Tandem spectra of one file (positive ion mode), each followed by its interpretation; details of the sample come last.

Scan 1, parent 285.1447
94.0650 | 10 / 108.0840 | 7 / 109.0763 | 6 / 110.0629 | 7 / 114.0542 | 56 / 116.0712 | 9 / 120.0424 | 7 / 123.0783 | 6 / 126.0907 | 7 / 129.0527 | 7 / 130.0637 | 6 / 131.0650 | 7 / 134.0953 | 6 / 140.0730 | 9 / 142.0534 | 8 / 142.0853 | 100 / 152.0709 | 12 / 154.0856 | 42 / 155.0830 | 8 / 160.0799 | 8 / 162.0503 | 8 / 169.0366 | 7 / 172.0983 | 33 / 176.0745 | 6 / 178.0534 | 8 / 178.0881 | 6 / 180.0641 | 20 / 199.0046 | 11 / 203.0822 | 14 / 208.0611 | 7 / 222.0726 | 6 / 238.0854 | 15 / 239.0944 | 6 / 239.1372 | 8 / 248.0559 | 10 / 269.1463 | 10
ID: Ion C13H21N2O5+, likely [M+H]+ of C13H20N2O5; structure open. Retention time: 32 s.
Fragment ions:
- 180.0641 C9H10NO3+
- 172.0983 C11H12N2+•
- 154.0856 C8H12NO2+
- 152.0709 C8H10NO2+
- 142.0853 C7H12NO2+
- 134.0953 C9H12N+
- 126.0907 C7H12NO+
- 116.0712 C5H10NO2+
- 114.0542 C5H8NO2+
- 109.0763 C6H9N2+
- 94.0650 C6H8N+

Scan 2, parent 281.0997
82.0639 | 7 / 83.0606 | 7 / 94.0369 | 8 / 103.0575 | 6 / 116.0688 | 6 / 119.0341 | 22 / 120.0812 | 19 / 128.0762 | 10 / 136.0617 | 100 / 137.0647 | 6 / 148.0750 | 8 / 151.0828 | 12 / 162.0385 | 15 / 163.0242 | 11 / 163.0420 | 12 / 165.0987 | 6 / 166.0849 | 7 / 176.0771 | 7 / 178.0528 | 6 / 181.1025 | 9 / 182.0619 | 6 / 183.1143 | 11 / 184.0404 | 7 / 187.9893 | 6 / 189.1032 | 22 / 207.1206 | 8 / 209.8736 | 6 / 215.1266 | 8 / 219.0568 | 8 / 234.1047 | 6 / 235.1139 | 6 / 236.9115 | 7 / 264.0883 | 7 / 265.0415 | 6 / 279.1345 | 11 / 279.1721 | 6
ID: Ion C10H13N6O4+, likely [M+H]+ of C10H12N6O4; structure open. This scan alone may not settle the call. Retention time: 54 s.
Chance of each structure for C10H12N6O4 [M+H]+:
- 19% 3-hydroxy-2-(7H-purin-6-ylcarbamoylamino)butanoic acid, CC(O)C(NC(=O)Nc1ncnc2nc[nH]c12)C(=O)O
- 5% 5-(6-aminopurin-9-yl)-3,4-dihydroxyoxolane-2-carboxamide, NC(=O)C1OC(n2cnc3c(N)ncnc32)C(O)C1O
- 76% something else
Fragment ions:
- 136.0617 C5H6N5+
- 83.0606 C4H7N2+

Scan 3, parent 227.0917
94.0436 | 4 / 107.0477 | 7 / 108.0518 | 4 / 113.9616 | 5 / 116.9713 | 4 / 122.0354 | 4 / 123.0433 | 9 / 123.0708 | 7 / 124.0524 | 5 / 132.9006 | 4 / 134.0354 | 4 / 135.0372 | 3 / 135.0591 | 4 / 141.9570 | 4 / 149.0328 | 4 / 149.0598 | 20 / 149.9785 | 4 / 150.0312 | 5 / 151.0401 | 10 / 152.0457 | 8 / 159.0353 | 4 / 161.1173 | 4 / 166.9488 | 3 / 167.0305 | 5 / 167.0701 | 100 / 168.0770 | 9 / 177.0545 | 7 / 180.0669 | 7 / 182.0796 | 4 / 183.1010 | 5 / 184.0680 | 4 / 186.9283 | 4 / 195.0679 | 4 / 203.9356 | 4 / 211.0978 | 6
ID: Ion C11H15O5+, likely [M+H]+ of C11H14O5; structure open. Retention time: 179 s.
Fragment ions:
- 183.1010 C10H15O3+ loss of CO2
- 177.0545 C10H9O3+ loss of CH6O2
- 167.0701 C9H11O3+ loss of C2H4O2
- 149.0598 C9H9O2+ loss of C2H6O3
- 123.0433 C7H7O2+

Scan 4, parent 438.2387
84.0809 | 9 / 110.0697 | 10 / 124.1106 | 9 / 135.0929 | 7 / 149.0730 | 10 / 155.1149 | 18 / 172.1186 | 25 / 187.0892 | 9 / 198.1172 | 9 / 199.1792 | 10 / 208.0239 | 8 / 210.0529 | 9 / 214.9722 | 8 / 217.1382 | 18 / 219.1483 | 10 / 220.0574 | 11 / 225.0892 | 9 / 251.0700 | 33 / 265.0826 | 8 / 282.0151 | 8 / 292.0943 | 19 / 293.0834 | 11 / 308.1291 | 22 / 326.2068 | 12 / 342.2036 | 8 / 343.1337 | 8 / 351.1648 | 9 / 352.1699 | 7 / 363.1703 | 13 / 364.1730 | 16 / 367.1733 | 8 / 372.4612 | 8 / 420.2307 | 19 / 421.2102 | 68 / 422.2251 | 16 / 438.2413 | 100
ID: Mass differences fit NH3 to 421.2102. Low-mass fragments fit 172.1186 C6H14N5O+, 84.0809 C5H10N+. Retention time: 182 s.

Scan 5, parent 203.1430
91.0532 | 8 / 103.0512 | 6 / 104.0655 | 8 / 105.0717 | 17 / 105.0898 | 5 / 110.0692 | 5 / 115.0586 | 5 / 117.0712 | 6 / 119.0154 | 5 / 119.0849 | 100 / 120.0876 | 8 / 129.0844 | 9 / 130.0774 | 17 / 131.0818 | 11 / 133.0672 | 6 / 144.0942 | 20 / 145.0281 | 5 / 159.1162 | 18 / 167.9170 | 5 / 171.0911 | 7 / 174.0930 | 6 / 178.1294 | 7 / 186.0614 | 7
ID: Tentative composition C14H19O+. The call may need more than this one scan. Retention time: 193 s.
Fragment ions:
- 159.1162 C12H15+ loss of C2H4O
- 130.0774 C10H10+•
- 119.0849 C9H11+ loss of C5H8O
- 91.0532 C7H7+

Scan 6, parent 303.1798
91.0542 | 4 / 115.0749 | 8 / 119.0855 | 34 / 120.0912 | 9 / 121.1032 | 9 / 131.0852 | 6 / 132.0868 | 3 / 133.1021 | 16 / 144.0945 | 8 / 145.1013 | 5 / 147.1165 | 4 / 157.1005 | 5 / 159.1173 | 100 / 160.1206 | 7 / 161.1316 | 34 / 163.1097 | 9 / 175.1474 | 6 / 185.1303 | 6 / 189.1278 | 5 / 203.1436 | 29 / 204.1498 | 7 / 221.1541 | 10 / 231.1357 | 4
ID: Tentative composition C15H27O6+. Retention time: 193 s.
Fragment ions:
- 221.1541 C14H21O2+ loss of CH6O4
- 203.1436 C14H19O+
- 189.1278 C13H17O+
- 175.1474 C13H19+
- 161.1316 C12H17+
- 159.1173 C12H15+
- 157.1005 C12H13+
- 147.1165 C11H15+
- 145.1013 C11H13+
- 131.0852 C10H11+
- 119.0855 C9H11+
- 115.0749 C6H11O2+

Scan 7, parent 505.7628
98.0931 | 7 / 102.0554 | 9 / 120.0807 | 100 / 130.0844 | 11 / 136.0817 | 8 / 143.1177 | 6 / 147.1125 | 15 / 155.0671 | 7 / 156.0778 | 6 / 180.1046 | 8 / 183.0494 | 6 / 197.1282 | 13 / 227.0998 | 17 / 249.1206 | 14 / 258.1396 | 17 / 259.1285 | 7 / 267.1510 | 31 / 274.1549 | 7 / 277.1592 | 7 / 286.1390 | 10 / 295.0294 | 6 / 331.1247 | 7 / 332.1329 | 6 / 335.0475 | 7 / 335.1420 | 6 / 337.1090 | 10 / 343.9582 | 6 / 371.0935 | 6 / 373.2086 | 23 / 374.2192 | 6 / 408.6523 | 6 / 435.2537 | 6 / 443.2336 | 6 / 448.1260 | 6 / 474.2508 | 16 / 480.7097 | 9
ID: Low-mass fragments fit 147.1125 C6H15N2O2+, 143.1177 C7H15N2O+, 120.0807 C8H10N+, 102.0554 C4H8NO2+. Retention time: 202 s.

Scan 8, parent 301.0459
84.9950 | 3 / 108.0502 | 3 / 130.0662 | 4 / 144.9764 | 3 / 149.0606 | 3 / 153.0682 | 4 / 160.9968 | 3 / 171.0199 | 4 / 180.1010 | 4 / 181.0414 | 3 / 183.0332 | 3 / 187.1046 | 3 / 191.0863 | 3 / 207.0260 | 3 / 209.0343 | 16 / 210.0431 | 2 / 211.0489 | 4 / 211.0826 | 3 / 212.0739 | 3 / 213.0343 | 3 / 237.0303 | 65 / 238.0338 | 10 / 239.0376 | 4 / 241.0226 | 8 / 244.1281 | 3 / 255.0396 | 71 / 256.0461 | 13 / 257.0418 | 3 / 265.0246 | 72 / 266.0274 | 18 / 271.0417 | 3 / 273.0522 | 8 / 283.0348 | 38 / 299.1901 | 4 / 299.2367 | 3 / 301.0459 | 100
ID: Mass differences fit H2O to 283.0348, 2 H2O to 265.0246, CH2O2 to 255.0396, CH2O2 + H2O to 237.0303. Retention time: 226 s.

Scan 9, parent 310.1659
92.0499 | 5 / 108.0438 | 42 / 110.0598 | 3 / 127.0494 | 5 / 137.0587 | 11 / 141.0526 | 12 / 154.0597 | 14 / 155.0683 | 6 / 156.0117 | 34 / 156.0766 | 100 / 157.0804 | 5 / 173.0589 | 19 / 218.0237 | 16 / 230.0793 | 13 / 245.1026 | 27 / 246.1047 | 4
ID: Low-mass fragments fit 92.0499 C6H6N+. Retention time: 229 s.

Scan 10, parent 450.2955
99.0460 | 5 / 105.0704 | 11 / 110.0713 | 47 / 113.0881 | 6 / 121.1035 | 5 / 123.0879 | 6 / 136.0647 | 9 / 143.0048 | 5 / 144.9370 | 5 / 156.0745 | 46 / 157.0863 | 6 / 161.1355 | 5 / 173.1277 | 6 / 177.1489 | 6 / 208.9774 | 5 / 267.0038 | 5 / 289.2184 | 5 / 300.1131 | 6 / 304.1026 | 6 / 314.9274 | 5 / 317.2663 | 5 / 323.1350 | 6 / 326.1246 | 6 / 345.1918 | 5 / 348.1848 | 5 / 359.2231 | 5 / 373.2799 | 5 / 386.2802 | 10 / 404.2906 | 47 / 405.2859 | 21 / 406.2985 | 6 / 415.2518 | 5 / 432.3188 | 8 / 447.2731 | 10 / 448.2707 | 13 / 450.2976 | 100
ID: Tentative composition C24H40N3O5+. Retention time: 251 s.

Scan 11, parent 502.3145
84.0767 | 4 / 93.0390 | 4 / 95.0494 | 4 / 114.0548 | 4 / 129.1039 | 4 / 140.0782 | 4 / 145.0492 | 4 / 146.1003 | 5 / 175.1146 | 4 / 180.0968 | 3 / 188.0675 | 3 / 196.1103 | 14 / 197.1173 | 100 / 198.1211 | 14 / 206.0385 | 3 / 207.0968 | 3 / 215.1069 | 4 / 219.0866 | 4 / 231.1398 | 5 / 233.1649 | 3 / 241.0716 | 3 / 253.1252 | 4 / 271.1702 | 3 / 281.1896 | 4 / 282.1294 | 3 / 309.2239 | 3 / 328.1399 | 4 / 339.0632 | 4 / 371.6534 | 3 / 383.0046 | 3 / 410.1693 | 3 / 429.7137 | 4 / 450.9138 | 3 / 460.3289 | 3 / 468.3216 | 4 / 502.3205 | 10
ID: Tentative composition C27H45NNaO6+. Retention time: 251 s.
Fragment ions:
- 215.1069 C14H15O2+
- 197.1173 C11H17O3+

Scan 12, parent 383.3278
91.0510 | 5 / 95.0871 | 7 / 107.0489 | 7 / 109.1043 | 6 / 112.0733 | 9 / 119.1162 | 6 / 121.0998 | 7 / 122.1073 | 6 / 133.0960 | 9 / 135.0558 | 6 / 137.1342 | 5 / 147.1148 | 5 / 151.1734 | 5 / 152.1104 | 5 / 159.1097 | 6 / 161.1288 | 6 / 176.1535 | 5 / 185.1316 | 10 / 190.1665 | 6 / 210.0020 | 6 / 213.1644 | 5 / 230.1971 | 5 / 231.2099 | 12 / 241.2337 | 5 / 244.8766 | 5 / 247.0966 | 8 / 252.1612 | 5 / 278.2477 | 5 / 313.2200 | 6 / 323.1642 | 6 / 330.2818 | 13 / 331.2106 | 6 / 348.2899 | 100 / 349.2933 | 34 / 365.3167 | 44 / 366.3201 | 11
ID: Tentative composition C22H43N2O3+. This scan alone may not settle the call. Retention time: 293 s.
Fragment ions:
- 365.3167 C22H41N2O2+ loss of H2O
- 348.2899 C22H38NO2+ loss of H2O + NH3
- 278.2477 C18H32NO+
- 185.1316 C14H17+
- 161.1288 C7H17N2O2+
- 135.0558 C7H7N2O+
- 133.0960 C5H13N2O2+
- 107.0489 C7H7O+
- 91.0510 C2H7N2O2+

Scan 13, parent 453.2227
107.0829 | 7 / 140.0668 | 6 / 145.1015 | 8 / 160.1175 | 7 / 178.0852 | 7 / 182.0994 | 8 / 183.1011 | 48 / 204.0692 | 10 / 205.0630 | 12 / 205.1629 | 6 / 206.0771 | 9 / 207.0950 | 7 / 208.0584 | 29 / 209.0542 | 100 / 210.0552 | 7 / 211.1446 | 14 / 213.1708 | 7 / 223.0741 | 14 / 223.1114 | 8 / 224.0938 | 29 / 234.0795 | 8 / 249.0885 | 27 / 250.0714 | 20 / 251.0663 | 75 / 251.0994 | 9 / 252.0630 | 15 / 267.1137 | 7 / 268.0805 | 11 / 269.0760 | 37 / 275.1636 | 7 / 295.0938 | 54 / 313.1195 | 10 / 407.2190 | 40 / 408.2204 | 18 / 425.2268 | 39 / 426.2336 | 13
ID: Mass differences fit CO to 425.2268. Low-mass fragments fit 145.1015 C11H13+. Retention time: 322 s.

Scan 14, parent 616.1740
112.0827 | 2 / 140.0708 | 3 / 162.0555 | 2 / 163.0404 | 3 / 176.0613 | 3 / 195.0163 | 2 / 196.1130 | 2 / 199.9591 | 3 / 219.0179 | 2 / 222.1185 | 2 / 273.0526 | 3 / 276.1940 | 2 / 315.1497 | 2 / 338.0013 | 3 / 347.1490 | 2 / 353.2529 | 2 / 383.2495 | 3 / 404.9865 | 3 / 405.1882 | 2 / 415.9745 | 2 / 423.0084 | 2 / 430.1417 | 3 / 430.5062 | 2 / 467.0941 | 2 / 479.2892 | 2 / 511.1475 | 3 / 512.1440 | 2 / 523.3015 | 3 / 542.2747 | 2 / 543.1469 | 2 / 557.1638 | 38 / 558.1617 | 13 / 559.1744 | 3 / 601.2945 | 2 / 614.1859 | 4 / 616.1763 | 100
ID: Low-mass fragments fit 140.0708 C7H10NO2+. Retention time: 333 s.

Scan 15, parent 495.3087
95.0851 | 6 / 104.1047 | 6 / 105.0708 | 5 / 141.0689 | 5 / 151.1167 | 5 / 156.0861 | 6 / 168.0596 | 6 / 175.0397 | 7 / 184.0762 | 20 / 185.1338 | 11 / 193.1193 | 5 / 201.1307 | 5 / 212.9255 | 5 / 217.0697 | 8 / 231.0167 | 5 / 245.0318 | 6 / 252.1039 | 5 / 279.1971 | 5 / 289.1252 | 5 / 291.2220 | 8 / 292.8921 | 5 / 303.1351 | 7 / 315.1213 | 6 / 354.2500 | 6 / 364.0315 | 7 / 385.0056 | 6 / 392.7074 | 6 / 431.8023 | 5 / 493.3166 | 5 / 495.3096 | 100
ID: Low-mass fragments fit 141.0689 C11H9+, 95.0851 C7H11+. Retention time: 366 s.

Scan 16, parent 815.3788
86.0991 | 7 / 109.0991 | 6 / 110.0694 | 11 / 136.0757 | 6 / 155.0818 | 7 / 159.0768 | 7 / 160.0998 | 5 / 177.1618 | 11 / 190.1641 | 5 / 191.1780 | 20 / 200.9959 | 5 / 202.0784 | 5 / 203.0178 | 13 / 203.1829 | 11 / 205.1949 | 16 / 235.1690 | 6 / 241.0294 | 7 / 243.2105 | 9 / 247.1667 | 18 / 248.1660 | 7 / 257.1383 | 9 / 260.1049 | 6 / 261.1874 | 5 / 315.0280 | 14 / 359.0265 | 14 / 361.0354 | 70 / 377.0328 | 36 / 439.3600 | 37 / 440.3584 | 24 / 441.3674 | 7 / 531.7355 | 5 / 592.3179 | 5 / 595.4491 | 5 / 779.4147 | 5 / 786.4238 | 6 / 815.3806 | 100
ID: Tentative composition C41H60NaO15+. This scan alone may not settle the call. Retention time: 368 s.
Chance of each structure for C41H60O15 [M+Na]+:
- 25% Betavulgaroside II, CC1(C)CCC2(C(=O)O)CCC3(C)C(=CCC4C5(C)CCC(OC6OC(C(=O)O)C7OC(O)(C(=O)O)C(OCC(=O)O)OC7C6O)C(C)(C)C5CCC43C)C2C1
- 75% something else
Fragment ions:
- 815.3806 C41H60NaO15+ precursor
- 361.0354 C11H14NaO12+
- 257.1383 C13H21O5+
- 247.1667 C14H24NaO2+
- 243.2105 C18H27+
- 235.1690 C15H23O2+
- 205.1949 C15H25+
- 203.0178 C7H7O7+
- 159.0768 C9H12NaO+

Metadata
Organism or sample type: Mus musculus
MS platform: impact
Health: healthy
Method: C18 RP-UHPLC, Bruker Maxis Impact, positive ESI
Material: caecum tissue
Extract: methanol-water (1:1)
Project: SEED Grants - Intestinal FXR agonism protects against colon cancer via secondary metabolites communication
